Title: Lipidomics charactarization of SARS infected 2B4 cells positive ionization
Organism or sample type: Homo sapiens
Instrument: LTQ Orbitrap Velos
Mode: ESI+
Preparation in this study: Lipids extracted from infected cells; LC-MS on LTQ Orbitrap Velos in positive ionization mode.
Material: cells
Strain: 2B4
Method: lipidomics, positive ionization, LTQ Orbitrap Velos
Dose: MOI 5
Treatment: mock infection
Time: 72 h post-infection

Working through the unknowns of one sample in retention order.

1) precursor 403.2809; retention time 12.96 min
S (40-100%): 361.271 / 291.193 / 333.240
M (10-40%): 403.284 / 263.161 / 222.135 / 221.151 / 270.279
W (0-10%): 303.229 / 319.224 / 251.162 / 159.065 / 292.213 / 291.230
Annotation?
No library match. No formula scored well. Neutral losses: C2H2O to 361.271.

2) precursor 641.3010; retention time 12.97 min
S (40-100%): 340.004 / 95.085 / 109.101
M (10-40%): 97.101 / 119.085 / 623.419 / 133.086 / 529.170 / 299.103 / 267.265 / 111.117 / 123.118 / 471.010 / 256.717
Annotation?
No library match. No formula scored well. By mass alone: 119.085 C9H11+, 111.117 C8H15+, 109.101 C8H13+, 97.101 C7H13+, 95.085 C7H11+.

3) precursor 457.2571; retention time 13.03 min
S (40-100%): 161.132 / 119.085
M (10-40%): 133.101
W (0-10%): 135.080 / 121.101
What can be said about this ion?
Ion formula probably C27H37O6+. A better scan would help confirm this.
Peak assignments: 119.085 C9H11+; 121.101 C9H13+; 133.101 C10H13+; 135.080 C9H11O+; 161.132 C12H17+

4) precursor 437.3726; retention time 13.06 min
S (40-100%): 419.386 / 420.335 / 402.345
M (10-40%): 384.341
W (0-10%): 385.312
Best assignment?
Ion formula probably C26H49N2O3+. A better scan would help confirm this. Much of the strong signal is not assigned to this ion.

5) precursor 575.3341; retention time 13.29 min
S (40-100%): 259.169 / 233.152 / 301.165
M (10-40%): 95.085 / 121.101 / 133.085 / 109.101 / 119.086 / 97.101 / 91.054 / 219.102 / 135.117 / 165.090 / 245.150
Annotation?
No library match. No formula scored well. By mass alone: 135.117 C10H15+, 121.101 C9H13+, 119.086 C9H11+, 109.101 C8H13+, 97.101 C7H13+, 95.085 C7H11+, 91.054 C7H7+.

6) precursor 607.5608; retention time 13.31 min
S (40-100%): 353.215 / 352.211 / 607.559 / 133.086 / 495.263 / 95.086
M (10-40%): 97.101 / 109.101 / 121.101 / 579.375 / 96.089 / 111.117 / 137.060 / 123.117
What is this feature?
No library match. No formula scored well. By mass alone: 123.117 C9H15+, 121.101 C9H13+, 111.117 C8H15+, 109.101 C8H13+, 97.101 C7H13+, 95.086 C7H11+.

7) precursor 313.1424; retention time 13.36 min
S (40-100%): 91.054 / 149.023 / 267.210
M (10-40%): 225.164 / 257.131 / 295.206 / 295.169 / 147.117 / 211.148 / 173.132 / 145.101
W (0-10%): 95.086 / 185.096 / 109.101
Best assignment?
Likely Benzyl butyl phthalate, CCCCOC(=O)c1ccccc1C(=O)OCc1ccccc1 or a close isomer (C19H20O4, [M+H]+).
Ranked candidates for C19H20O4 [M+H]+: Benzyl butyl phthalate, CCCCOC(=O)c1ccccc1C(=O)OCc1ccccc1 (0.71); not listed (0.29)
Peak assignments: 91.054 C7H7+; 95.086 C7H11+; 109.101 C8H13+; 145.101 C11H13+; 147.117 C11H15+; 149.023 C8H5O3+; 173.132 C13H17+; 185.096 C13H13O+; 211.148 C16H19+; 225.164 C17H21+ (loss of C2O4)

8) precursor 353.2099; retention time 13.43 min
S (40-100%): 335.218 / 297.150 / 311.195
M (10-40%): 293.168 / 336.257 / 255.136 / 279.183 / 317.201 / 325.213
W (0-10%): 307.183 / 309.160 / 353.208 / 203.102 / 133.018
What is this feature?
Composition C23H29O3+; not identified further. A better scan would help confirm this. Much of the strong signal is not assigned to this ion.

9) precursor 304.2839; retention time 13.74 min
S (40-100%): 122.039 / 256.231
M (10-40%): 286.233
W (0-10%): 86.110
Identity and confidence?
Ion formula probably C17H38NO3+. A better scan would help confirm this. Much of the strong signal is not assigned to this ion.

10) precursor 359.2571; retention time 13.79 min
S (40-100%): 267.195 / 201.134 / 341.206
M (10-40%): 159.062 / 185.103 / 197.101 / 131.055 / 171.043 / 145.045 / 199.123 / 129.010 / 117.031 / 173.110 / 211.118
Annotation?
Ion formula probably C23H35O3+. Much of the strong signal is not assigned to this ion.

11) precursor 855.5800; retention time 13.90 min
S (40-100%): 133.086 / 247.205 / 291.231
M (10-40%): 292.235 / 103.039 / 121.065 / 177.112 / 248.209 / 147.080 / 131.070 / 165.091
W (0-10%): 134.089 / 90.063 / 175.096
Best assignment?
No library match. No formula scored well. By mass alone: 121.065 C8H9O+, 103.039 C4H7O3+.

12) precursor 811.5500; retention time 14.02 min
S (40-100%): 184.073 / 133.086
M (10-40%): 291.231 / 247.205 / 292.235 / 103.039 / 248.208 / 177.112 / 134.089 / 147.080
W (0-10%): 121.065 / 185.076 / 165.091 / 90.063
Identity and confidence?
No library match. No formula scored well. By mass alone: 121.065 C8H9O+, 103.039 C4H7O3+.

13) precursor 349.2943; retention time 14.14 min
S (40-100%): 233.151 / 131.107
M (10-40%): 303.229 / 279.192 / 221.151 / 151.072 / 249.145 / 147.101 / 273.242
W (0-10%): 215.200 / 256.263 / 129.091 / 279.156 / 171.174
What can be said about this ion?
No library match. No formula scored well. By mass alone: 131.107 C7H15O2+, 129.091 C7H13O2+.

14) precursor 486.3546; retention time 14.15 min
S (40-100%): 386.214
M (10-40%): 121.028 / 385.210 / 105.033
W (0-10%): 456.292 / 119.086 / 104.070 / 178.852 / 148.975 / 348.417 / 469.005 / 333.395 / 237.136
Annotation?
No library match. No formula scored well. By mass alone: 119.086 C9H11+, 104.070 C4H10NO2+.

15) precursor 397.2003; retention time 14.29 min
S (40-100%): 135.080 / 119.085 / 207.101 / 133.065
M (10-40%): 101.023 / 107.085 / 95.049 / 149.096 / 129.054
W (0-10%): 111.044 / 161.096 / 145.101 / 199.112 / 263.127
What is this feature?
Ion formula probably C24H29O5+.
Ranked candidates for C24H30O6 [M+H-H2O]+: Dimethyldibenzylidene sorbitol, Cc1ccc(C2OC3COC(c4ccc(C)c(C)c4)OC3C(C(O)CO)O2)cc1C (0.10); Cc1cc(C)cc(C2OC3COC(c4cc(C)cc(C)c4)OC3C(C(O)CO)O2)c1 (0.03); not listed (0.87)
Peak assignments: 95.049 C6H7O+; 101.023 C4H5O3+; 107.085 C8H11+; 111.044 C6H7O2+; 119.085 C9H11+; 129.054 C6H9O3+; 133.065 C9H9O+; 135.080 C9H11O+; 145.101 C11H13+; 149.096 C10H13O+; 161.096 C11H13O+; 199.112 C14H15O+; 207.101 C12H15O3+; 263.127 C15H19O4+

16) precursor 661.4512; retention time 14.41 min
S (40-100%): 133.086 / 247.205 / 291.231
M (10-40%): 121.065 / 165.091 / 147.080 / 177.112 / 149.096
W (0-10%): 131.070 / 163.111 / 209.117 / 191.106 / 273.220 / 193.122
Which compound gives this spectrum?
[M+H]+ of C35H64O11; a weak lead is CCCCCCCCCc1ccc(OCCOCCOCCOCCOCCOCCOCCOCCOCCOCCO)cc1 or something close to it.
Ranked candidates for C35H64O11 [M+H]+: CCCCCCCCCc1ccc(OCCOCCOCCOCCOCCOCCOCCOCCOCCOCCO)cc1 (0.41); CCCCCCCCCc1ccccc1OCCOCCOCCOCCOCCOCCOCCOCCOCCOCCO (0.04); not listed (0.55)
Peak assignments: 121.065 C8H9O+; 131.070 C6H11O3+; 133.086 C6H13O3+; 147.080 C10H11O+; 149.096 C10H13O+; 163.111 C11H15O+; 165.091 C10H13O2+; 177.112 C8H17O4+; 191.106 C12H15O2+; 193.122 C12H17O2+; 209.117 C12H17O3+; 247.205 C17H27O+; 273.220 C19H29O+; 291.231 C19H31O2+

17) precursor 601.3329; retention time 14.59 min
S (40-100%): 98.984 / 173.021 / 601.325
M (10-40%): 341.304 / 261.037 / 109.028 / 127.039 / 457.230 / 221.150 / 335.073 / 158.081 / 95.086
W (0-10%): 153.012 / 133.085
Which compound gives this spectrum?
Probably LPI 18:0, C27H53O12P, as [M+H]+.
Peak assignments: 95.086 C7H11+; 98.984 H4O4P+; 109.028 C6H5O2+; 127.039 C6H7O3+; 133.085 C6H13O3+; 173.021 C3H10O6P+; 261.037 C6H14O9P+; 335.073 C9H20O11P+; 341.304 C21H41O3+

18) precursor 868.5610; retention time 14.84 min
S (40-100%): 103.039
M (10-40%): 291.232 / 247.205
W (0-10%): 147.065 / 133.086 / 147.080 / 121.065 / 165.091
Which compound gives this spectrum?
Likely CCCCCCCCCc1ccc(OCCOCCOCCOCCOCCOCCOCCOCCOCCOCCOCCOCCOCCOCC(=O)O)cc1 (C43H78O16, [M+NH4]+).
Ranked candidates for C43H78O16 [M+NH4]+: CCCCCCCCCc1ccc(OCCOCCOCCOCCOCCOCCOCCOCCOCCOCCOCCOCCOCCOCC(=O)O)cc1 (0.75); CCC(C)CCC(CC)c1ccc(OCCOCCOCCOCCOCCOCCOCCOCCOCCOCCOCCOCCOCCOCC(=O)O)cc1 (0.05); not listed (0.20)
Peak assignments: 103.039 C4H7O3+; 121.065 C8H9O+; 133.086 C6H13O3+; 147.065 C6H11O4+; 147.080 C10H11O+; 165.091 C10H13O2+; 247.205 C17H27O+; 291.232 C19H31O2+

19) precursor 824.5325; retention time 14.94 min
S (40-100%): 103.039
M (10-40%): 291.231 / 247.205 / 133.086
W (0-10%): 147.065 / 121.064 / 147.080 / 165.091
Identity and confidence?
Tentatively CCCCCCCCCc1ccc(OCCOCCOCCOCCOCCOCCOCCOCCOCCOCCOCCOCCOCC(=O)O)cc1 (C41H74O15, [M+NH4]+).
Ranked candidates for C41H74O15 [M+NH4]+: CCCCCCCCCc1ccc(OCCOCCOCCOCCOCCOCCOCCOCCOCCOCCOCCOCCOCC(=O)O)cc1 (0.67); CCC(C)CCC(CC)c1ccc(OCCOCCOCCOCCOCCOCCOCCOCCOCCOCCOCCOCCOCC(=O)O)cc1 (0.07); not listed (0.26)
Peak assignments: 103.039 C4H7O3+; 121.064 C8H9O+; 133.086 C6H13O3+; 147.065 C6H11O4+; 147.080 C10H11O+; 165.091 C10H13O2+; 247.205 C17H27O+; 291.231 C19H31O2+

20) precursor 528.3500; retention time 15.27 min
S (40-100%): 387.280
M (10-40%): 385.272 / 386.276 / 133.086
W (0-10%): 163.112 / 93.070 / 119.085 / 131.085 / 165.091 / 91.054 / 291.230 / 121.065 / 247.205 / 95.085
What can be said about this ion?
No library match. Ranked ion formulas (unconfirmed): C32H50NO3S+ 0.28. By mass alone: 163.112 C11H15O+, 131.085 C10H11+, 119.085 C9H11+, 95.085 C7H11+, 93.070 C7H9+, 91.054 C7H7+.

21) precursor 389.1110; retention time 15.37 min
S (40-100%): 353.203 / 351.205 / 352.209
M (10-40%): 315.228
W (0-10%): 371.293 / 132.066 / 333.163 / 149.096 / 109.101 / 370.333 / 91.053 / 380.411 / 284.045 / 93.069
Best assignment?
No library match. No formula scored well. By mass alone: 149.096 C10H13O+, 132.066 C5H10NO3+, 109.101 C8H13+, 93.069 C7H9+, 91.053 C7H7+.

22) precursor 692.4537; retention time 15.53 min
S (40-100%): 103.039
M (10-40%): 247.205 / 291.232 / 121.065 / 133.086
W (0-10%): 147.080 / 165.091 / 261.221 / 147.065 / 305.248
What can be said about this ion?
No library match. Ranked ion formulas (unconfirmed): C35H66NO12+ 0.16. By mass alone: 103.039 C4H7O3+.

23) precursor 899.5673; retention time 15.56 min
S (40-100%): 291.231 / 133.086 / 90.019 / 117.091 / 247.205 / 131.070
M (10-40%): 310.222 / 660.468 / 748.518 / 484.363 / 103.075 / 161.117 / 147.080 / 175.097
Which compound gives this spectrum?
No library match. No formula scored well. By mass alone: 133.086 C6H13O3+, 131.070 C6H11O3+, 103.075 C5H11O2+. Commonly read as 133.086 (polyethylene glycol unit), though other structures fit.

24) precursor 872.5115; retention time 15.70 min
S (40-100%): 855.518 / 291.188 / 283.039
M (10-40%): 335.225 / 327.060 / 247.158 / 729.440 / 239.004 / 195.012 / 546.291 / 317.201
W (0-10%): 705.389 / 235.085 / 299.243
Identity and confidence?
Ion formula probably C48H74NO13+. A better scan would help confirm this.

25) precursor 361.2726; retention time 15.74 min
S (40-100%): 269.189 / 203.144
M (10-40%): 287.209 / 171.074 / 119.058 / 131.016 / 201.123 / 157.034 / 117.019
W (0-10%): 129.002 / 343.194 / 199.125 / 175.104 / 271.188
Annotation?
Composition C23H37O3+; not identified further. A better scan would help confirm this. Much of the strong signal is not assigned to this ion.

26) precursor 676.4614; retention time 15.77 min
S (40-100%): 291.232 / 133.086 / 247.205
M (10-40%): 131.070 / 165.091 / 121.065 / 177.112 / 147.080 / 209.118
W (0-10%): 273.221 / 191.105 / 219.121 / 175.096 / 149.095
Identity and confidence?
[M+NH4]+ of C35H62O11; a weak lead is CCCCCCCCCc1ccc(OCCOCCOCCOCCOCCOCCOCCOCCOCCOCC=O)cc1 or something close to it. Class: Phenol ethers.
Ranked candidates for C35H62O11 [M+NH4]+: CCCCCCCCCc1ccc(OCCOCCOCCOCCOCCOCCOCCOCCOCCC(=O)OC)cc1 (0.30); CCCCCCCCCc1ccc(OCCOCCOCCOCCOCCOCCOCCOCCOCCOC(C)=O)cc1 (0.16); CCCCCCCCCc1ccc(OCCOCCOCCOCCOCCOCCOCCOCCOCCOCC=O)cc1 (0.05); not listed (0.49)
Peak assignments: 121.065 C8H9O+; 131.070 C6H11O3+; 133.086 C6H13O3+; 147.080 C10H11O+; 165.091 C10H13O2+; 175.096 C8H15O4+; 177.112 C8H17O4+; 209.118 C12H17O3+; 247.205 C17H27O+; 273.221 C19H29O+; 291.232 C19H31O2+

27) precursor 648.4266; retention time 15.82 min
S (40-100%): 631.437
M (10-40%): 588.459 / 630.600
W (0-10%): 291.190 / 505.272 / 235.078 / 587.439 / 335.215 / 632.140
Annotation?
Composition C33H62NO11+; not identified further. A better scan would help confirm this. Much of the strong signal is not assigned to this ion.

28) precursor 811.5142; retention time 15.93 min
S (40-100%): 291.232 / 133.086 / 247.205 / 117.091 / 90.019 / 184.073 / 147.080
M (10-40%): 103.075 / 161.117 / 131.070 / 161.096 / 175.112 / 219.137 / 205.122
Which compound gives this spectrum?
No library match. No formula scored well. By mass alone: 131.070 C6H11O3+, 117.091 C6H13O2+, 103.075 C5H11O2+.

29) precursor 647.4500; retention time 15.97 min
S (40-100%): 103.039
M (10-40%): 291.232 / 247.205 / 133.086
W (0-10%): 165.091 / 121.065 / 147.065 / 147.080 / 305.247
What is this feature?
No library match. Ranked ion formulas (unconfirmed): C38H63O8+ 0.79. The first would be C38H62O8 as [M+H]+. Under C38H63O8+: assigned ions: 305.247 C20H33O2+, 291.232 C19H31O2+, 247.205 C17H27O+, 165.091 C10H13O2+, 147.080 C10H11O+, 147.065 C6H11O4+, 121.065 C8H9O+, 103.039 C4H7O3+.
